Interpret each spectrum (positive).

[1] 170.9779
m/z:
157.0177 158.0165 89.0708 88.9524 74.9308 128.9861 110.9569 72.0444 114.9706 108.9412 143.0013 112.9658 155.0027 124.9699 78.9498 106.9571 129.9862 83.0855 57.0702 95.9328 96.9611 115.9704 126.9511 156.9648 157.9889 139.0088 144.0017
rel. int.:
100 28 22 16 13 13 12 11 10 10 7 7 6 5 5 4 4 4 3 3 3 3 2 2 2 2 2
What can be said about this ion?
Neutral losses: C2H4O2 to 110.9569. Retention time: 13.8 min.

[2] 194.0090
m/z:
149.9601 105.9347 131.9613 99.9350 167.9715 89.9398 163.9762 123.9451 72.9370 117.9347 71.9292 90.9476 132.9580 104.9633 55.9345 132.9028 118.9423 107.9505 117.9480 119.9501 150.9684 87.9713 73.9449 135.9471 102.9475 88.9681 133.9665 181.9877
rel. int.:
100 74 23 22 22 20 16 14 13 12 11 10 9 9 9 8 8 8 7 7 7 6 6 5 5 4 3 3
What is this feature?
Reads as inorganic or metal-containing ion. Retention time: 13.7 min.

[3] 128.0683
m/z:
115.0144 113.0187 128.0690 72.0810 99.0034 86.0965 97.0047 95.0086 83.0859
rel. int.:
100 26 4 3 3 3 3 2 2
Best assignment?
The ion is C4H11NNaO2+. Another ion of the same compound would help confirm this. Some main peaks are unassigned, so the spectrum may be mixed. Retention time: 13.7 min.

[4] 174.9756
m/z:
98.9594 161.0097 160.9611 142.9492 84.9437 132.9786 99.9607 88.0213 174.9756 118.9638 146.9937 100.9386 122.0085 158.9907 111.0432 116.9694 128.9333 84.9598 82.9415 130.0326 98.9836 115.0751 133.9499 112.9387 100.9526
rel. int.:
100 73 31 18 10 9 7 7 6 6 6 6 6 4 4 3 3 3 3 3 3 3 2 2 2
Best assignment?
Reads as inorganic or metal-containing ion. Retention time: 13.7 min.

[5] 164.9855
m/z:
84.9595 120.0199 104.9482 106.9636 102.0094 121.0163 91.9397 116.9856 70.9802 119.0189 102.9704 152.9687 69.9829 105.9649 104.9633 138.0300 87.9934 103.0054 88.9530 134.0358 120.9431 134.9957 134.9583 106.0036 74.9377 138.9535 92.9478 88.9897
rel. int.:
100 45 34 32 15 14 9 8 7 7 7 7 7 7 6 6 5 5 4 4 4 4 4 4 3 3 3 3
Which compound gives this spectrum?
Reads as inorganic or metal-containing ion. Retention time: 13.7 min.

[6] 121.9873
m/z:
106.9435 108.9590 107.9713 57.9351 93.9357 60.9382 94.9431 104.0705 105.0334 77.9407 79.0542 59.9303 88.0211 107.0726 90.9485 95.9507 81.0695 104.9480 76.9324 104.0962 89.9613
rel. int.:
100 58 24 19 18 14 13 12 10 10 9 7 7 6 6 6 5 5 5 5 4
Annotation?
Reads as inorganic or metal-containing ion. Retention time: 13.7 min.

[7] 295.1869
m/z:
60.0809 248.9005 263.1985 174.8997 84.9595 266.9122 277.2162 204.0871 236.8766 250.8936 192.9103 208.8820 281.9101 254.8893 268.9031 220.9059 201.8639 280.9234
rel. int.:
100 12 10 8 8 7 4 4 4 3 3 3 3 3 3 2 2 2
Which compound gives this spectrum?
Best ion formula, uncertain: C12H27N2O6+. The call may need more than this one scan. Retention time: 13.7 min.
Candidates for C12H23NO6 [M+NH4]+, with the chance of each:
  CCC(C)OC1OC(CO)C(O)C(O)C1NC(C)=O: 0.06
  CCCCOC1OC(CO)C(O)C(O)C1NC(C)=O: 0.06
  tert-Butyl 2-acetamido-2-deoxy-b-glucopyranoside, CC(=O)NC1C(OC(C)(C)C)OC(CO)C(O)C1O: 0.05
  none of these: 0.83
Peaks:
  m/z 60.0809 C3H10N+

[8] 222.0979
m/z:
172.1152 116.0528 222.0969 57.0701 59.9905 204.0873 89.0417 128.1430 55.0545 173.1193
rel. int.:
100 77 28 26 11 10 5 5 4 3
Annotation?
Tentatively hydroxy N,N-dibutylcarbamodithioate, CCCCN(CCCC)C(=S)SO (C9H19NOS2, [M+H]+). Likely class: Organonitrogen compounds. Retention time: 13.7 min.
Candidates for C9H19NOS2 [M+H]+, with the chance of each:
  hydroxy N,N-dibutylcarbamodithioate, CCCCN(CCCC)C(=S)SO: 0.60
  none of these: 0.40
Peaks:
  m/z 222.0969 precursor
  m/z 204.0873 C9H18NS2+
  m/z 172.1152 C9H18NS+
  m/z 128.1430 C8H18N+
  m/z 116.0528 C5H10NS+
  m/z 89.0417 C4H9S+
  m/z 59.9905 CH2NS+
  m/z 57.0701 C4H9+

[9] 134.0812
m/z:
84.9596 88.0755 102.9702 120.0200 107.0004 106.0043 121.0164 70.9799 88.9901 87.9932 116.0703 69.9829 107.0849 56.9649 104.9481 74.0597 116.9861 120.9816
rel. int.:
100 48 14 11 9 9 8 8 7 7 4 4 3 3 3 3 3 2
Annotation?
The ion is C5H12NO3+. This scan alone may not settle the call. Some main peaks are unassigned, so the spectrum may be mixed. Retention time: 13.7 min.

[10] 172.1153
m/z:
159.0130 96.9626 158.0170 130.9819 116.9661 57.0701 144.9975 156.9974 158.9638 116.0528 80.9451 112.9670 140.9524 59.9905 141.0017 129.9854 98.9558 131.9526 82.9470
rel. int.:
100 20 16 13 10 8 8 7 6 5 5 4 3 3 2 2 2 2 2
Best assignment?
The ion is C9H18NS+. Possibly formed in the source. Some main peaks are unassigned, so the spectrum may be mixed. Retention time: 13.7 min.

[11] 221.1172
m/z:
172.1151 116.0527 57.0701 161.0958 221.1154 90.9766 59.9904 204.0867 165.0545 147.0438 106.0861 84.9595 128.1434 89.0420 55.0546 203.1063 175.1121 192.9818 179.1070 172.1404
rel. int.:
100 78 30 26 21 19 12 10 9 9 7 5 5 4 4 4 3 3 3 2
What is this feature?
The ion is C13H17O3+. Possibly formed in the source. Some main peaks are unassigned, so the spectrum may be mixed. Retention time: 13.8 min.

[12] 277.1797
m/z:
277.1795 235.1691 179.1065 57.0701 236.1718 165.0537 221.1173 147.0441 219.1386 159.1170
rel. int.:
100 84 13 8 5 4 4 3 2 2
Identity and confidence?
C17H25O3+; most likely C17H24O3 as [M+H]+. No structure assigned. Retention time: 13.7 min.
Candidates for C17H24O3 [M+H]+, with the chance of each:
  (2,6-ditert-butyl-4-formylphenyl) acetate, CC(=O)Oc1c(C(C)(C)C)cc(C=O)cc1C(C)(C)C: 0.10
  (3,6-ditert-butyl-2-formylphenyl) acetate, CC(=O)Oc1c(C(C)(C)C)ccc(C(C)(C)C)c1C=O: 0.04
  C=C1C(C2C(CCC(C)=O)C2(C)C)=CCC1OC(C)=O: 0.04
  none of these: 0.82
Peaks:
  m/z 277.1795 precursor
  m/z 235.1691 C15H23O2+
  m/z 221.1173 C13H17O3+
  m/z 179.1065 C11H15O2+
  m/z 165.0537 C9H9O3+
  m/z 57.0701 C4H9+

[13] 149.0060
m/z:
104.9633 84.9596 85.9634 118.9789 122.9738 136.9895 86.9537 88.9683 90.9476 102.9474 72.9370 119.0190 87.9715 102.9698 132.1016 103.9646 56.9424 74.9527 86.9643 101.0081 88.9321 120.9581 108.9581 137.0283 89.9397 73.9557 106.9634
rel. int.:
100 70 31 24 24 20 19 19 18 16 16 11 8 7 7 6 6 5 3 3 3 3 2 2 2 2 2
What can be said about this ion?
Reads as inorganic or metal-containing ion. Retention time: 13.7 min.

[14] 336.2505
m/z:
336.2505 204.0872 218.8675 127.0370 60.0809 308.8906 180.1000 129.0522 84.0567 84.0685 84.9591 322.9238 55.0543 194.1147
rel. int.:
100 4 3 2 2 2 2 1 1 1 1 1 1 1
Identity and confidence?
Best ion formula, uncertain: C18H35NNaO3+. Another ion of the same compound would help confirm this. Retention time: 13.7 min.

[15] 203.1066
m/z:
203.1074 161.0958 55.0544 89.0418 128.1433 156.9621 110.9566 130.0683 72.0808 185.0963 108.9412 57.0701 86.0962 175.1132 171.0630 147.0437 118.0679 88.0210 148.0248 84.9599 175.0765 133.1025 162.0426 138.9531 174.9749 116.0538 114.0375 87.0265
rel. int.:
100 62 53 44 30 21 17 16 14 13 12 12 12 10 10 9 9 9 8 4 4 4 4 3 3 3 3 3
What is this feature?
Neutral losses: H2O to 185.0963, C2H2O to 161.0958, C4H8 to 147.0437. Retention time: 13.7 min.

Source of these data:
Sample origin: Mus musculus
Instrument: Q Exactive HF
Run details: material: pancreatic islets
Study: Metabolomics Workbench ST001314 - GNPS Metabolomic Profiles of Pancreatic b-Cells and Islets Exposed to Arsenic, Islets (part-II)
